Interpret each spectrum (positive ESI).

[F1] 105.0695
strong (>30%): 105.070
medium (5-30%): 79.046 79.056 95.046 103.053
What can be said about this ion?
The ion is C8H9+. A better scan would help confirm this. Retention 4.9 min.

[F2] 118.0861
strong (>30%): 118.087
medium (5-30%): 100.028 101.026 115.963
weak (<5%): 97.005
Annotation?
Best ion formula, uncertain: C5H12NO2+. Retention 5.2 min.

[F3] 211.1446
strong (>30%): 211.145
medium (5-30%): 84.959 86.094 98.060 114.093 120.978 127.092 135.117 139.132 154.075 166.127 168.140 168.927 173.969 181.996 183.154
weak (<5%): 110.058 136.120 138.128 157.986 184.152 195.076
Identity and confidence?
Best ion formula, uncertain: C11H19N2O2+. Retention 5.3 min.

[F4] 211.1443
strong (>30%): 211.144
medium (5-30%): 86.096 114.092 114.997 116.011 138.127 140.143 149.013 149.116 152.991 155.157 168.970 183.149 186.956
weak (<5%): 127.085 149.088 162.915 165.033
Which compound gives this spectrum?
Neutral losses: CO to 183.149. Best ion formula, uncertain: C11H19N2O2+. Retention 5.8 min.

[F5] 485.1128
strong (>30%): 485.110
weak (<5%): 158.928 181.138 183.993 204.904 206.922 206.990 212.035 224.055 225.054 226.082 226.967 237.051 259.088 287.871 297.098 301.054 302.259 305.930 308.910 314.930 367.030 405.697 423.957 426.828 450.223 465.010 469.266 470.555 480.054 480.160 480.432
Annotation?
Best ion formula, uncertain: C23H21F3N2NaO3S+. This ion alone may not settle the call. Retention 5.9 min.

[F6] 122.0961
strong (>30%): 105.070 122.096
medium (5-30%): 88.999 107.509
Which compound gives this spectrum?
Neutral losses: NH3 to 105.070. Best ion formula, uncertain: C8H12N+. A better scan would help confirm this. Retention 6.0 min.

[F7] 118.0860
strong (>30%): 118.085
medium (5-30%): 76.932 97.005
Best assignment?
Best ion formula, uncertain: C5H12NO2+. A better scan would help confirm this. Retention 6.1 min.

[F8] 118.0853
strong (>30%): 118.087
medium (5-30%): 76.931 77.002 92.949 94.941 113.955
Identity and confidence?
Best ion formula, uncertain: C5H12NO2+. A better scan would help confirm this. Retention 6.6 min.

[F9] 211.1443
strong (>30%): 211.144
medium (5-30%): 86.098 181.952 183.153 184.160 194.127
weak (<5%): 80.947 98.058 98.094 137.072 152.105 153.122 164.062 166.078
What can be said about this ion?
Likely formula C11H18N2O2 ([M+H]+, ion C11H19N2O2+). Retention 6.9 min.

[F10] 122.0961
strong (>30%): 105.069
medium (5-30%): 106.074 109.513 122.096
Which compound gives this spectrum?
Neutral losses: NH3 to 105.069. The ion is C8H12N+. Retention 7.3 min.

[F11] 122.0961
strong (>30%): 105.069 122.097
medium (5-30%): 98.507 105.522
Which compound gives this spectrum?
Neutral losses: NH3 to 105.069. The ion is C8H12N+. A better scan would help confirm this. Retention 7.3 min.

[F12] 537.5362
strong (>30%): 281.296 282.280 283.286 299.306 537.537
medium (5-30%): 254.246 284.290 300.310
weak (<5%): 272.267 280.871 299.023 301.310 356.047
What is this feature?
Tentatively N-[2-(hexadecanoylamino)ethyl]hexadecanamide, CCCCCCCCCCCCCCCC(=O)NCCNC(=O)CCCCCCCCCCCCCCC or a related isomer (C34H68N2O2, [M+H]+). Retention 7.4 min.
Structure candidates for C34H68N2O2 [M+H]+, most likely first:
- N-[2-(hexadecanoylamino)ethyl]hexadecanamide, CCCCCCCCCCCCCCCC(=O)NCCNC(=O)CCCCCCCCCCCCCCC 0.65
- something else 0.35

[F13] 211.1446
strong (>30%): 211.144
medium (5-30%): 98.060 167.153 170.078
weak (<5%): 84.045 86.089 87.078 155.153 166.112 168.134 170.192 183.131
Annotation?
Neutral losses: CO2 to 167.153. Best ion formula, uncertain: C11H19N2O2+. Retention 7.5 min.

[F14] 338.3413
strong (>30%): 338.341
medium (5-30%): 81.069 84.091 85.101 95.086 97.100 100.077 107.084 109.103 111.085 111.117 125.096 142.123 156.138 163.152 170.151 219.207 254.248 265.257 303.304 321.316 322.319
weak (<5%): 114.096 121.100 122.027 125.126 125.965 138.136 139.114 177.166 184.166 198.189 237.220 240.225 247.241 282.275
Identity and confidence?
Neutral losses: NH3 to 321.316, H2O + NH3 to 303.304. Likely the lipid FA 22:1 amide (C22H43NO, [M+H]+). Retention 7.8 min.

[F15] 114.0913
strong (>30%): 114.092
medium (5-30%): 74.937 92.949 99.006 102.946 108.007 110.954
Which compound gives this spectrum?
Best ion formula, uncertain: C6H12NO+. Retention 7.9 min.

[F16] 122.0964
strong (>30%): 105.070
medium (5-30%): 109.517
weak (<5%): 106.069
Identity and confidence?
Neutral losses: NH3 to 105.070. The ion is C8H12N+. Retention 7.9 min.

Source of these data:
Mass spectrometer: maXis
Study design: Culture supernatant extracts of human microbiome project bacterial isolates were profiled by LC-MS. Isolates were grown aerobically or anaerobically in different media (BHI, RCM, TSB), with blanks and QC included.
Run type: blank
Method: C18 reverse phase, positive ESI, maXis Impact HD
Data set: HMP cultures full set
